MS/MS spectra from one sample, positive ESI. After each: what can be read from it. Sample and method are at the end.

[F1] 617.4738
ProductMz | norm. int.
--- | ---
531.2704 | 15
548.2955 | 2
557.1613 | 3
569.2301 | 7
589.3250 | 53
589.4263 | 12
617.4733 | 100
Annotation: Tentative composition C36H66NaO6+. Another ion of the same compound would help confirm this. Elutes at 2.3 min.

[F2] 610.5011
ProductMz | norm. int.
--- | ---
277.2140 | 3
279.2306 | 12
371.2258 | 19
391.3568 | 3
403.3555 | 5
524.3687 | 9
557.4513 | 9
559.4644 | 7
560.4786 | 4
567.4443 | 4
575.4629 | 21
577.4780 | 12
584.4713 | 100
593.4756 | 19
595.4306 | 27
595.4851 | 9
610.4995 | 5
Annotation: Composition C36H68NO6+; not identified further. Much of the strong signal is not assigned to this ion. Elutes at 2.3 min.

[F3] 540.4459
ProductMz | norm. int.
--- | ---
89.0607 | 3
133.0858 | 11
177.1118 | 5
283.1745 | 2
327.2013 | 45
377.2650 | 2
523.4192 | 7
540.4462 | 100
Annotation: Ion C28H62NO8+, likely [M+NH4]+ of C28H58O8; structure open. (p = 0.87). Elutes at 2.4 min.
Peak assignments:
  327.2013 C14H31O8+
  523.4192 C28H59O8+
  540.4462 precursor
Structure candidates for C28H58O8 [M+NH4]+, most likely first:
  CCCCCCCCCCCCCCOCCOCCOCCOCCOCCOCCOCCO (26%)
  CCCCCCCCCCCCC(C)OCCOCCOCCOCCOCCOCCOCCO (in silico) (6%)
  other (68%)

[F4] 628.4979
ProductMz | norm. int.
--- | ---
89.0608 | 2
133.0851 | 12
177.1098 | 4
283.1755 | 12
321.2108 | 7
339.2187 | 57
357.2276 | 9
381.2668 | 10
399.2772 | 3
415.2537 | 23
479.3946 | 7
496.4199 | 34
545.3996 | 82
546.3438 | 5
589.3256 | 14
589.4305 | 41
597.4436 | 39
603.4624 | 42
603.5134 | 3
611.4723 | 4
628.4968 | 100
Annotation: Tentative composition C32H70NO10+. This scan alone may not settle the call. Elutes at 2.5 min.

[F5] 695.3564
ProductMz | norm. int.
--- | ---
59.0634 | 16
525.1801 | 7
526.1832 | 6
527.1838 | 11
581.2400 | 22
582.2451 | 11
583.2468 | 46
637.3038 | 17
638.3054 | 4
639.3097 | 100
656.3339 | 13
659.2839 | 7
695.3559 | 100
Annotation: Tentative composition C35H57N2O8P2+. Another ion of the same compound would help confirm this. Elutes at 2.6 min.

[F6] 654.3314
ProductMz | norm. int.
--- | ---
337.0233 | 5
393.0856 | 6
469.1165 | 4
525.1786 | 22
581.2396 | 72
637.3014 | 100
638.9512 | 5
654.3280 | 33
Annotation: [M+NH4]+ of C33H50O8P2; best candidate, uncertain: CC(C)(C)c1ccc(OP2(=O)OCC3(CO2)COP(=O)(Oc2ccc(C(C)(C)C)cc2C(C)(C)C)OC3)c(C(C)(C)C)c1. (p = 0.63). Elutes at 2.7 min.
Peak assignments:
  393.0856 C15H23O8P2+
  525.1786 C25H35O8P2+
  581.2396 C29H43O8P2+
  637.3014 C33H51O8P2+
  654.3280 precursor
Structure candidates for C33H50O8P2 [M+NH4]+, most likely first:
  CC(C)(C)c1ccc(OP2(=O)OCC3(CO2)COP(=O)(Oc2ccc(C(C)(C)C)cc2C(C)(C)C)OC3)c(C(C)(C)C)c1 (63%)
  other (37%)

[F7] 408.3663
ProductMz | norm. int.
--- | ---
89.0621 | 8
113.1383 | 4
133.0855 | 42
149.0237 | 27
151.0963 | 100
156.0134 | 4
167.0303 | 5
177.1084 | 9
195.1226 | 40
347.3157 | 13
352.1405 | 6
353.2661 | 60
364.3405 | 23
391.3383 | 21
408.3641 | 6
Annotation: Ion C22H50NO5+, likely [M+NH4]+ of C22H46O5; structure open. (p = 0.74). Elutes at 2.8 min.
Peak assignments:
  151.0963 C6H15O4+
  195.1226 C8H19O5+
  347.3157 C20H43O4+
  408.3641 precursor
Structure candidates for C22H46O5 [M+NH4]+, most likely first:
  2-[2-[2-(2-tetradecoxyethoxy)ethoxy]ethoxy]ethanol, CCCCCCCCCCCCCCOCCOCCOCCOCCO (49%)
  other (51%)

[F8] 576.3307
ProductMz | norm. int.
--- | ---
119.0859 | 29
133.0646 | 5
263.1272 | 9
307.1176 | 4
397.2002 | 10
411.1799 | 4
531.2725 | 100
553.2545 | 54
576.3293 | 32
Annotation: Neutral losses: C2H7N to 531.2725. By mass alone: 119.0859 C9H11+. No formula scored well. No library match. Elutes at 2.8 min.

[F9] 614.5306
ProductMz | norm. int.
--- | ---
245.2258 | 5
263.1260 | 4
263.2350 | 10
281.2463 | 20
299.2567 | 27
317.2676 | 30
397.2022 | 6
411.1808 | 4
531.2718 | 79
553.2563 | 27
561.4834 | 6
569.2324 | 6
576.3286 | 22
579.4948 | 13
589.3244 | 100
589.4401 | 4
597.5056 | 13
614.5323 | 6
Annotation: Ion C36H72NO6+, likely [M+NH4]+ of C36H68O6; structure open. Much of the strong signal is not assigned to this ion. Elutes at 3.0 min.

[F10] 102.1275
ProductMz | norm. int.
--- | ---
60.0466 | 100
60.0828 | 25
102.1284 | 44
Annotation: Tentative composition C6H16N+. Much of the strong signal is not assigned to this ion. Elutes at 3.1 min.

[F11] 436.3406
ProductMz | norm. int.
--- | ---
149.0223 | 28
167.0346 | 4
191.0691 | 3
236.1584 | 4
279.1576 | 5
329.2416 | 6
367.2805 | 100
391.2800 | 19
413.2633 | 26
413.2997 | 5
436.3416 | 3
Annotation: Tentative composition C26H46NO4+. This scan alone may not settle the call. Much of the strong signal is not assigned to this ion. Elutes at 3.1 min.

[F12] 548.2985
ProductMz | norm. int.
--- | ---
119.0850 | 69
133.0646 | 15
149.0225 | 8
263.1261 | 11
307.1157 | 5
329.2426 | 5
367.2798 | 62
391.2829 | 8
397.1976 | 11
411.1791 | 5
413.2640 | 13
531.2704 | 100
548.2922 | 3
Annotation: Ion C33H42NO6+, likely [M+NH4]+ of C33H38O6; structure open. (p = 0.86). Elutes at 3.1 min.
Peak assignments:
  119.0850 C9H11+
  133.0646 C9H9O+
  149.0225 C8H5O3+
  263.1261 C15H19O4+
  307.1157 C16H19O6+
  397.1976 C24H29O5+
  411.1791 C24H27O6+
  531.2704 C33H39O6+

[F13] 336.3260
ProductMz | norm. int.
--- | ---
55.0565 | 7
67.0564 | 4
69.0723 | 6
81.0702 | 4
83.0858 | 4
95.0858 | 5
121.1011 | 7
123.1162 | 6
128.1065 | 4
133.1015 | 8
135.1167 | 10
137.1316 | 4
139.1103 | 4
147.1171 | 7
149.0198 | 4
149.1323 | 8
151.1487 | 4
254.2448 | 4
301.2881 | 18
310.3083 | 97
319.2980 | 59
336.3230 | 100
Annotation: A weak lead: FA 22:2 amide, C22H41NO, [M+H]+. This scan alone may not settle the call. (p = 0.63). Elutes at 3.9 min.
Peak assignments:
  81.0702 C6H9+
  95.0858 C7H11+
  121.1011 C9H13+
  123.1162 C9H15+
  133.1015 C10H13+
  135.1167 C10H15+
  137.1316 C10H17+
  147.1171 C11H15+
  149.1323 C11H17+
  301.2881 C22H37+
  310.3083 C20H40NO+
  319.2980 C22H39O+
  336.3230 precursor

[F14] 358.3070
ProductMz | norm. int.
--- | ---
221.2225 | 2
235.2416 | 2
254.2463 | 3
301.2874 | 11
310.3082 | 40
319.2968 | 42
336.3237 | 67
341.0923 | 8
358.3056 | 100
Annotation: Composition C22H41NNaO+; not identified further. Another ion of the same compound would help confirm this. (p = 0.94). Elutes at 3.9 min.
Peak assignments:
  310.3082 C20H40NO+
  358.3056 precursor

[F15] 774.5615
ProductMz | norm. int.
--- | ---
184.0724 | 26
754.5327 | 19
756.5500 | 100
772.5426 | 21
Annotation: A weak lead: PC 34:2;O, C42H80NO9P, [M+H]+. This scan alone may not settle the call. (p = 0.69). Elutes at 4.2 min.
Peak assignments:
  184.0724 C5H15NO4P+
  756.5500 C42H79NO8P+

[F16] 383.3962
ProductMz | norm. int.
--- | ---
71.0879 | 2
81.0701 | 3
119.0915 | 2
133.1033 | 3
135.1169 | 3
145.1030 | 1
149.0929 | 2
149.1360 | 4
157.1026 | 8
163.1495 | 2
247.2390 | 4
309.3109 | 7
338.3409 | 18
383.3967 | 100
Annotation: Tentative composition C24H51N2O+. This scan alone may not settle the call. Elutes at 4.7 min.

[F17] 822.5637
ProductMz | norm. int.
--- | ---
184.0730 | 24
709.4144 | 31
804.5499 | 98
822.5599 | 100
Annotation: Likely the lipid PC 38:6;O (C46H80NO9P, [M+H]+). This scan alone may not settle the call. (p = 0.76). Elutes at 4.7 min.
Peak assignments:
  184.0730 C5H15NO4P+
  804.5499 C46H79NO8P+
  822.5599 precursor

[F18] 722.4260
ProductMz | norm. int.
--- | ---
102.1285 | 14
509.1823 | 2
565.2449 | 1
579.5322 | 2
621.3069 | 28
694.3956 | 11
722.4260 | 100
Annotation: Neutral losses: C2H4 to 694.3956. By mass alone: 102.1285 C6H16N+. Candidate ion formulas, none certain: C35H64NO14+, score 0.15. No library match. Elutes at 4.7 min.

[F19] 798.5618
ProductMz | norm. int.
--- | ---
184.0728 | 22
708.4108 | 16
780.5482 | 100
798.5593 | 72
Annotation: Ion C44H81NO9P+, likely [M+H]+ of C44H80NO9P; structure open. Class: Glycerophospholipids. This scan alone may not settle the call. (p = 0.84). Elutes at 4.8 min.
Peak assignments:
  184.0728 C5H15NO4P+
  780.5482 C44H79NO8P+
  798.5593 precursor

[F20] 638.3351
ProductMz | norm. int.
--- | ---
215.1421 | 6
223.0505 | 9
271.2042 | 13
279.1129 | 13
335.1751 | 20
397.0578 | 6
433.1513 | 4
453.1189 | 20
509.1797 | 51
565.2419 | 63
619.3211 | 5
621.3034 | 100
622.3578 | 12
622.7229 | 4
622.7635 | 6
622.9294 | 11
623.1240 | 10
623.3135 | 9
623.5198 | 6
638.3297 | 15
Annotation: Tentative composition C33H54NO7P2+. Another ion of the same compound would help confirm this. Elutes at 4.8 min.

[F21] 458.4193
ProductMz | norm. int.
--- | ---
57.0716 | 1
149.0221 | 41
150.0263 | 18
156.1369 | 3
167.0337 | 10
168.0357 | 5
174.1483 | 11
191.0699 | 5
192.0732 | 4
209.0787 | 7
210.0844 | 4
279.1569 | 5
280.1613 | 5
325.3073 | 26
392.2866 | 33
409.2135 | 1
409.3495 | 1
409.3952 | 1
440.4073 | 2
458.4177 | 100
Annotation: Tentative composition C27H56NO4+. This scan alone may not settle the call. Elutes at 5.0 min.

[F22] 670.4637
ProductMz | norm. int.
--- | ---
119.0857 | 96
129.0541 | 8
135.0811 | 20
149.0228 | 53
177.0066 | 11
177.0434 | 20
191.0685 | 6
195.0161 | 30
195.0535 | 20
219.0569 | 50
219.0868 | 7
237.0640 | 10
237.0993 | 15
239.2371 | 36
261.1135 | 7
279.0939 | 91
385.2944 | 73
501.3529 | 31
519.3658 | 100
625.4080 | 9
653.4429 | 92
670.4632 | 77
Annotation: Neutral losses: NH3 to 653.4429. By mass alone: 135.0811 C9H11O+, 119.0857 C9H11+. No formula scored well. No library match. Elutes at 5.1 min.

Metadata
Sample origin: Homo sapiens
This injection: material: plasma
Title: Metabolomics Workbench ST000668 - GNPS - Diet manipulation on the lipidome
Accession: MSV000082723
